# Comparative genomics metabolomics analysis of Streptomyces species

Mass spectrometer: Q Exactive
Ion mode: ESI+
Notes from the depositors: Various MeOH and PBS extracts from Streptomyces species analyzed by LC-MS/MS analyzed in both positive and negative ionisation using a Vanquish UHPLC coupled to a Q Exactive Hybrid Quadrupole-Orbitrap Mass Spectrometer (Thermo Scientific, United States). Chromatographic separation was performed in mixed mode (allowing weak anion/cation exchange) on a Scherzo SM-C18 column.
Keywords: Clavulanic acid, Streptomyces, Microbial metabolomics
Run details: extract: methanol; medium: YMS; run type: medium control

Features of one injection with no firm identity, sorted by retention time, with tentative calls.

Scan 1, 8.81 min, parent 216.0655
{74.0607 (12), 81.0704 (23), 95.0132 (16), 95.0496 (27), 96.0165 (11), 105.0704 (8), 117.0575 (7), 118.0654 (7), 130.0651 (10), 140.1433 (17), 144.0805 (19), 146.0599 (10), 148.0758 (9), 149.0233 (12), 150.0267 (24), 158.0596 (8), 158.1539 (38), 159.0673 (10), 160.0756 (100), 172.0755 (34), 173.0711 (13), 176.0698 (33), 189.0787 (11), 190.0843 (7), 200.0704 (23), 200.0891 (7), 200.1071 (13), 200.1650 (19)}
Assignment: Ion C12H10NO3+, likely [M+H]+ of C12H9NO3; structure open.

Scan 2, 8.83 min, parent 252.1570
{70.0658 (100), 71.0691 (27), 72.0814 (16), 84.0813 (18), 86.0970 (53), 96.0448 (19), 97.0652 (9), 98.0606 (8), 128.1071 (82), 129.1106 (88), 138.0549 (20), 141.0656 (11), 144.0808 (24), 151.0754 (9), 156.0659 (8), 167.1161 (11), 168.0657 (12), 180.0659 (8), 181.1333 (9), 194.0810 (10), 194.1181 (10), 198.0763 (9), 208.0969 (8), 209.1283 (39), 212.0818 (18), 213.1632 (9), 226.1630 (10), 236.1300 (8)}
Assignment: Best ion formula, uncertain: C12H23NNaO3+. Another ion of the same compound would help confirm this.
Fragment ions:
m/z 70.0658 C4H8N+ (loss of C8H15NaO3)
m/z 72.0814 C4H10N+ (loss of C8H13NaO3)
m/z 84.0813 C5H10N+ (loss of C7H13NaO3)
m/z 86.0970 C5H12N+ (loss of C7H11NaO3)
m/z 96.0448 C5H6NO+ (loss of C7H17NaO2)
m/z 97.0652 C6H9O+ (loss of C6H14NNaO2)
m/z 98.0606 C5H8NO+ (loss of C7H15NaO2)
m/z 128.1071 C7H14NO+ (loss of C5H9NaO2)
m/z 151.0754 C9H11O2+ (loss of C3H12NNaO)

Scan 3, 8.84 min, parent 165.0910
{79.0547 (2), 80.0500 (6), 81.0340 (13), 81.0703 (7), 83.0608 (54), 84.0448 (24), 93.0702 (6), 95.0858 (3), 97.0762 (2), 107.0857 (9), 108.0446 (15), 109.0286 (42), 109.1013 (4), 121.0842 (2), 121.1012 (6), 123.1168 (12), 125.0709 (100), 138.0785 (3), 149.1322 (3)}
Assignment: Best ion formula, uncertain: C10H13O2+. Some main peaks are unassigned, so the spectrum may be mixed.

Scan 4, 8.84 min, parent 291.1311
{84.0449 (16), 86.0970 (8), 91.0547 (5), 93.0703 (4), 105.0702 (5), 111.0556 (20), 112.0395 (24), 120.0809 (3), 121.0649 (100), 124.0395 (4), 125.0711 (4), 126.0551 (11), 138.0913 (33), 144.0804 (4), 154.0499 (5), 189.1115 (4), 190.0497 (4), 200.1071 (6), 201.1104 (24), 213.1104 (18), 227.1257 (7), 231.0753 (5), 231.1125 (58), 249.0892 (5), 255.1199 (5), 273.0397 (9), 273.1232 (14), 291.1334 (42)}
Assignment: Fragments with one fitting formula: 154.0499 C7H8NO3+, 138.0913 C8H12NO+, 126.0551 C6H8NO2+, 121.0649 C8H9O+, 112.0395 C5H6NO2+, 111.0556 C5H7N2O+, 91.0547 C7H7+, 86.0970 C5H12N+, 84.0449 C4H6NO+. Often a marker: 84.0449 (glutamate or glutamine fragment); isomers are possible. Candidate ion formulas, none certain: C13H20N2NaO4+ (score 0.17, explains 83%). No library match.

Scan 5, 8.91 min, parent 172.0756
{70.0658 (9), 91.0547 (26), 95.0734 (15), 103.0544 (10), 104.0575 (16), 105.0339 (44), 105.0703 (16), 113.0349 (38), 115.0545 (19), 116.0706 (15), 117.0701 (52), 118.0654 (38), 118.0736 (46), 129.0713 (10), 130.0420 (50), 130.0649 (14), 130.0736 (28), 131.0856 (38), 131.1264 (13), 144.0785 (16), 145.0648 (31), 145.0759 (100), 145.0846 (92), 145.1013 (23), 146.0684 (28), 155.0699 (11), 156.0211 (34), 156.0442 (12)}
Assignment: Best ion formula, uncertain: C11H10NO+. Another ion of the same compound would help confirm this. Some main peaks are unassigned, so the spectrum may be mixed.

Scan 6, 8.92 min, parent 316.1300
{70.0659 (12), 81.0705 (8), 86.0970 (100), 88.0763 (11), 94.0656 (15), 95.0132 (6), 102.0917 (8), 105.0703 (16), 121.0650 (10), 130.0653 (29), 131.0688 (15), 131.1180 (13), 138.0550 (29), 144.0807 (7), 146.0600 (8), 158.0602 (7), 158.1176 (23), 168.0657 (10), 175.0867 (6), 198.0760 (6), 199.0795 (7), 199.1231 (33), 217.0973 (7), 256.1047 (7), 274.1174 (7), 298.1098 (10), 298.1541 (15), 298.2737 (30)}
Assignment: Fragments with one fitting formula: 168.0657 C8H10NO3+, 158.1176 C8H16NO2+, 144.0807 C10H10N+, 138.0550 C7H8NO2+, 131.1180 C6H15N2O+, 130.0653 C9H8N+, 121.0650 C8H9O+, 105.0703 C8H9+, 102.0917 C5H12NO+, 95.0132 C5H3O2+, 94.0656 C6H8N+, 88.0763 C4H10NO+, 86.0970 C5H12N+. Often a marker: 130.0653 (indole methylene), 86.0970 (leucine or isoleucine immonium); isomers are possible. Formula: undetermined. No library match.

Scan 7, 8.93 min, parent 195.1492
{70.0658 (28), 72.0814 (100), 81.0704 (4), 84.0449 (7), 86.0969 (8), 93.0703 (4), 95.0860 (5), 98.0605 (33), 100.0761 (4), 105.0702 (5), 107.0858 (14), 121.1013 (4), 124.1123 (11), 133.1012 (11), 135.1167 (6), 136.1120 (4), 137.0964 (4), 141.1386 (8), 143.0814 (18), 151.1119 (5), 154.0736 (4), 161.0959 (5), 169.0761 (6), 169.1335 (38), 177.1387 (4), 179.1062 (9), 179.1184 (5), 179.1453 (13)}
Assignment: Best ion formula, uncertain: C11H19N2O+. A better scan would help confirm this.
Fragment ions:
m/z 70.0658 C4H8N+ (loss of C7H11NO)
m/z 72.0814 C4H10N+ (loss of C7H9NO)
m/z 81.0704 C6H9+ (loss of C5H10N2O)
m/z 84.0449 C4H6NO+ (loss of C7H13N)
m/z 86.0969 C5H12N+ (loss of C6H7NO)
m/z 93.0703 C7H9+ (loss of C4H10N2O)
m/z 95.0860 C7H11+ (loss of C4H8N2O)
m/z 98.0605 C5H8NO+ (loss of C6H11N)
m/z 100.0761 C5H10NO+ (loss of C6H9N)
m/z 105.0702 C8H9+ (loss of C3H10N2O)
m/z 107.0858 C8H11+ (loss of C3H8N2O)
m/z 121.1013 C9H13+ (loss of C2H6N2O)
m/z 124.1123 C8H14N+ (loss of C3H5NO)
m/z 133.1012 C10H13+ (loss of CH6N2O)
m/z 135.1167 C10H15+ (loss of CH4N2O)
m/z 136.1120 C9H14N+ (loss of C2H5NO)
m/z 141.1386 C8H17N2+ (loss of C3H2O)
m/z 151.1119 C10H15O+ (loss of CH4N2)
m/z 169.1335 C9H17N2O+ (loss of C2H2)
m/z 177.1387 C11H17N2+ (loss of H2O)
m/z 179.1184 C10H15N2O+ (loss of CH4)

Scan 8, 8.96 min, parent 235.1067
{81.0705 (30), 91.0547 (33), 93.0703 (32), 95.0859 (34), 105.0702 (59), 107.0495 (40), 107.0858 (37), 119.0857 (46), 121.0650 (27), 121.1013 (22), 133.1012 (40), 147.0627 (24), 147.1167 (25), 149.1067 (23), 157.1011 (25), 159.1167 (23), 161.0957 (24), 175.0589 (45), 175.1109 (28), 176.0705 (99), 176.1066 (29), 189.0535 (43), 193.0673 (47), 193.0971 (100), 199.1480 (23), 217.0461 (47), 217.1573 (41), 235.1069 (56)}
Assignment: Precursor loses C2H2O to 193.0971, C3H2O3 to 149.1067. Fragments with one fitting formula: 157.1011 C12H13+, 133.1012 C10H13+, 121.1013 C9H13+, 121.0650 C8H9O+, 119.0857 C9H11+, 107.0858 C8H11+, 107.0495 C7H7O+, 105.0702 C8H9+, 95.0859 C7H11+, 93.0703 C7H9+, 91.0547 C7H7+, 81.0705 C6H9+. Often a marker: 91.0547 (benzyl or tropylium); isomers are possible. Formula: undetermined. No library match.

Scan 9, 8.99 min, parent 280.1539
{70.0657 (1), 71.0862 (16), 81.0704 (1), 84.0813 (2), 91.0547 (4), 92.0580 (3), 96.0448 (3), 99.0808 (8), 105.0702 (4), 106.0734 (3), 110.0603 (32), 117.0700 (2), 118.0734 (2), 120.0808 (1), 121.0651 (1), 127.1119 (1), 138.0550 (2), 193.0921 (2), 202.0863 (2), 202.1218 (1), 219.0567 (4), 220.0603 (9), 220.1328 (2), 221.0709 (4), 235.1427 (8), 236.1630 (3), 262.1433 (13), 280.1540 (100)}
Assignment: Best ion formula, uncertain: C15H22NO4+.
Fragment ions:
m/z 70.0657 C4H8N+
m/z 71.0862 C5H11+
m/z 81.0704 C6H9+ (loss of C9H13NO4)
m/z 84.0813 C5H10N+ (loss of C10H12O4)
m/z 91.0547 C7H7+ (loss of C8H15NO4)
m/z 96.0448 C5H6NO+ (loss of C10H16O3)
m/z 99.0808 C6H11O+ (loss of C9H11NO3)
m/z 105.0702 C8H9+ (loss of C7H13NO4)
m/z 110.0603 C6H8NO+ (loss of C9H14O3)
m/z 117.0700 C9H9+ (loss of C6H13NO4)
m/z 120.0808 C8H10N+ (loss of C7H12O4)
m/z 138.0550 C7H8NO2+ (loss of C8H14O2)
m/z 202.0863 C12H12NO2+ (loss of C3H10O2)
m/z 220.1328 C13H18NO2+ (loss of C2H4O2)
m/z 262.1433 C15H20NO3+ (loss of H2O)
m/z 280.1540 C15H22NO4+ precursor

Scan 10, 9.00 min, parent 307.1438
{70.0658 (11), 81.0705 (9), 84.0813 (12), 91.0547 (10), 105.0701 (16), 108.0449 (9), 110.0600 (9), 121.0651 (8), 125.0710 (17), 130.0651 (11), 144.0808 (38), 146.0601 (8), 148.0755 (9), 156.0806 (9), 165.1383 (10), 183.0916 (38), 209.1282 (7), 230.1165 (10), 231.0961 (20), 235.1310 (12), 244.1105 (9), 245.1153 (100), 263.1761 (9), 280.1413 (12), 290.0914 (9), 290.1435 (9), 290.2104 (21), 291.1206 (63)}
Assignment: Composition C19H19N2O2+; not identified further. A better scan would help confirm this. Some main peaks are unassigned, so the spectrum may be mixed.

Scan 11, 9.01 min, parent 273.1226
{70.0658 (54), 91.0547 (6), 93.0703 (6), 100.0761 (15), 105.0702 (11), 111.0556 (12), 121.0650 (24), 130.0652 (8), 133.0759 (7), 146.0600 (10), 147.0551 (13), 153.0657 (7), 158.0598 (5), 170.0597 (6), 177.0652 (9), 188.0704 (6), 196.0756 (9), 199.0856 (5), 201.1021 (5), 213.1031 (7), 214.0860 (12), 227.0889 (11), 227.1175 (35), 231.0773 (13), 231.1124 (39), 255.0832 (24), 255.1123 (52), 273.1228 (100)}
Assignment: Ion C15H17N2O3+, likely [M+H]+ of C15H16N2O3; structure open. A better scan would help confirm this.
Structure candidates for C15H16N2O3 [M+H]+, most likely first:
C#CCC(N)C(=O)N1Cc2ccccc2CC1C(=O)O, p=0.25
C#CCNCC(=O)N1Cc2ccccc2CC1C(=O)O, p=0.08
none of these, p=0.67
Fragment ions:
m/z 70.0658 C4H8N+
m/z 91.0547 C7H7+ (loss of C8H10N2O3)
m/z 93.0703 C7H9+ (loss of C8H8N2O3)
m/z 100.0761 C5H10NO+ (loss of C10H7NO2)
m/z 105.0702 C8H9+ (loss of C7H8N2O3)
m/z 111.0556 C5H7N2O+ (loss of C10H10O2)
m/z 121.0650 C8H9O+ (loss of C7H8N2O2)
m/z 130.0652 C9H8N+ (loss of C6H9NO3)
m/z 133.0759 C8H9N2+ (loss of C7H8O3)
m/z 146.0600 C9H8NO+ (loss of C6H9NO2)
m/z 147.0551 C8H7N2O+ (loss of C7H10O2)
m/z 153.0657 C7H9N2O2+ (loss of C8H8O)
m/z 158.0598 C10H8NO+ (loss of C5H9NO2)
m/z 170.0597 C11H8NO+ (loss of C4H9NO2)
m/z 177.0652 C9H9N2O2+ (loss of C6H8O)
m/z 188.0704 C11H10NO2+ (loss of C4H7NO)
m/z 196.0756 C13H10NO+ (loss of C2H7NO2)
m/z 201.1021 C12H13N2O+ (loss of C3H4O2)
m/z 213.1031 C13H13N2O+ (loss of C2H4O2)
m/z 214.0860 C13H12NO2+ (loss of C2H5NO)
m/z 227.1175 C14H15N2O+ (loss of CH2O2)
m/z 231.0773 C12H11N2O3+ (loss of C3H6)
m/z 231.1124 C13H15N2O2+ (loss of C2H2O)
m/z 255.1123 C15H15N2O2+ (loss of H2O)
m/z 273.1228 C15H17N2O3+ precursor

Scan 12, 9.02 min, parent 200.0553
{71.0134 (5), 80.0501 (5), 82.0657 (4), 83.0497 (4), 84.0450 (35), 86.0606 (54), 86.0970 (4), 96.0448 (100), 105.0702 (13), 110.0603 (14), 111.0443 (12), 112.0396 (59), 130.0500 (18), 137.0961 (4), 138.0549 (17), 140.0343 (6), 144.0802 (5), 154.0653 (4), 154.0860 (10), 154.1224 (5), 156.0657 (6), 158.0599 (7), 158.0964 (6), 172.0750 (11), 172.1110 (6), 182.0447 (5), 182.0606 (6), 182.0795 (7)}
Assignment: Tentatively Clavulanic acid, O=C(O)C1C(=CCO)OC2CC(=O)N21 or a related isomer (C8H9NO5, [M+H]+).
Structure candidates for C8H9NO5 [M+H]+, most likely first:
Clavulanic acid, O=C(O)C1C(=CCO)OC2CC(=O)N21, p=0.45
2-(prop-2-ynoylamino)pentanedioic acid, C#CC(=O)NC(CCC(=O)O)C(=O)O, p=0.25
none of these, p=0.30
Fragment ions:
m/z 71.0134 C3H3O2+ (loss of C5H7NO3)
m/z 80.0501 C5H6N+ (loss of C3H4O5)
m/z 82.0657 C5H8N+ (loss of C3H2O5)
m/z 83.0497 C5H7O+ (loss of C3H3NO4)
m/z 84.0450 C4H6NO+ (loss of C4H4O4)
m/z 86.0606 C4H8NO+ (loss of C4H2O4)
m/z 96.0448 C5H6NO+ (loss of C3H4O4)
m/z 110.0603 C6H8NO+ (loss of C2H2O4)
m/z 111.0443 C6H7O2+ (loss of C2H3NO3)
m/z 112.0396 C5H6NO2+ (loss of C3H4O3)
m/z 130.0500 C5H8NO3+ (loss of C3H2O2)
m/z 138.0549 C7H8NO2+ (loss of CH2O3)
m/z 140.0343 C6H6NO3+ (loss of C2H4O2)
m/z 156.0657 C7H10NO3+ (loss of CO2)
m/z 182.0447 C8H8NO4+ (loss of H2O)

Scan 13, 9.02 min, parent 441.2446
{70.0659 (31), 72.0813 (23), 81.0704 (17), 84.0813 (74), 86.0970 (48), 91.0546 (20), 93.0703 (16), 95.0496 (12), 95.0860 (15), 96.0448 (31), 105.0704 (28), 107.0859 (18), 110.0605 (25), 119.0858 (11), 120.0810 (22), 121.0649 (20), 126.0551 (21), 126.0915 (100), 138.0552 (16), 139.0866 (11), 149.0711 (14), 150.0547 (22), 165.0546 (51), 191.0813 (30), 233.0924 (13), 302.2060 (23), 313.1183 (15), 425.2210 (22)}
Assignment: Fragments with one fitting formula: 150.0547 C8H8NO2+, 139.0866 C7H11N2O+, 138.0552 C7H8NO2+, 126.0915 C7H12NO+, 126.0551 C6H8NO2+, 121.0649 C8H9O+, 120.0810 C8H10N+, 119.0858 C9H11+, 110.0605 C6H8NO+, 107.0859 C8H11+, 105.0704 C8H9+, 96.0448 C5H6NO+, 95.0860 C7H11+, 95.0496 C6H7O+, 93.0703 C7H9+, 91.0546 C7H7+, 86.0970 C5H12N+, 84.0813 C5H10N+, 81.0704 C6H9+, 72.0813 C4H10N+. Often a marker: 120.0810 (phenylalanine immonium), 91.0546 (benzyl or tropylium), 86.0970 (leucine or isoleucine immonium); isomers are possible. Formula: undetermined. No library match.

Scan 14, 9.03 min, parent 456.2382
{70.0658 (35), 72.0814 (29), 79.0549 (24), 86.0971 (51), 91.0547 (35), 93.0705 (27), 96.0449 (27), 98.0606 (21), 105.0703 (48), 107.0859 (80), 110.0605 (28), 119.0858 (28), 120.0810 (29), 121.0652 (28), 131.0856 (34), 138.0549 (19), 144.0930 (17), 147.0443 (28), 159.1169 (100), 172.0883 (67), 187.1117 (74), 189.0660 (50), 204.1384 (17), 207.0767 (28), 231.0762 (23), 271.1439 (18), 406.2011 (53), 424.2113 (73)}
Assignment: Best ion formula, uncertain: C26H34NO6+.
Fragment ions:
m/z 70.0658 C4H8N+
m/z 72.0814 C4H10N+
m/z 79.0549 C6H7+
m/z 86.0971 C5H12N+
m/z 91.0547 C7H7+
m/z 93.0705 C7H9+
m/z 96.0449 C5H6NO+
m/z 98.0606 C5H8NO+
m/z 105.0703 C8H9+
m/z 107.0859 C8H11+
m/z 110.0605 C6H8NO+
m/z 119.0858 C9H11+
m/z 120.0810 C8H10N+
m/z 121.0652 C8H9O+
m/z 131.0856 C10H11+
m/z 138.0549 C7H8NO2+
m/z 144.0930 C11H12+•
m/z 147.0443 C9H7O2+
m/z 159.1169 C12H15+
m/z 172.0883 C12H12O+•
m/z 187.1117 C13H15O+
m/z 204.1384 C13H18NO+
m/z 406.2011 C25H28NO4+ (loss of CH6O2)
m/z 424.2113 C25H30NO5+ (loss of CH4O)

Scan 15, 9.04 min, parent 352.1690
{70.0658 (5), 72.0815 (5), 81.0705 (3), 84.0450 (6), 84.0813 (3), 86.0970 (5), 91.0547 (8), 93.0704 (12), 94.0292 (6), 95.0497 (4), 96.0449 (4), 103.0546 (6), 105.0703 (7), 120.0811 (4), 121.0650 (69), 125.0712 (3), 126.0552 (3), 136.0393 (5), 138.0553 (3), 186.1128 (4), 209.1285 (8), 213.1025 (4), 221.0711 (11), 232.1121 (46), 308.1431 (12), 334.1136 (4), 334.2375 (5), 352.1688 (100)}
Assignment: Candidate ion formulas, none certain: C17H26N3O3S+ (score 0.51, explains 80%); C25H22NO+ (score 0.49, explains 72%). Top candidate: [M+H]+ of C17H25N3O3S. Assuming C17H26N3O3S+: main product ions: 308.1431 C15H22N3O2S+, 232.1121 C9H18N3O2S+, 213.1025 C13H13N2O+, 209.1285 C11H17N2O2+, 186.1128 C9H16NO3+, 138.0553 C7H8NO2+, 136.0393 C7H6NO2+, 126.0552 C6H8NO2+, 125.0712 C6H9N2O+, 121.0650 C8H9O+, 120.0811 C8H10N+, 105.0703 C8H9+, 103.0546 C8H7+, 96.0449 C5H6NO+, 95.0497 C6H7O+, 94.0292 C5H4NO+, 93.0704 C7H9+, 91.0547 C7H7+, 86.0970 C5H12N+, 84.0813 C5H10N+, 84.0450 C4H6NO+, 81.0705 C6H9+, 72.0815 C4H10N+, 70.0658 C4H8N+. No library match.
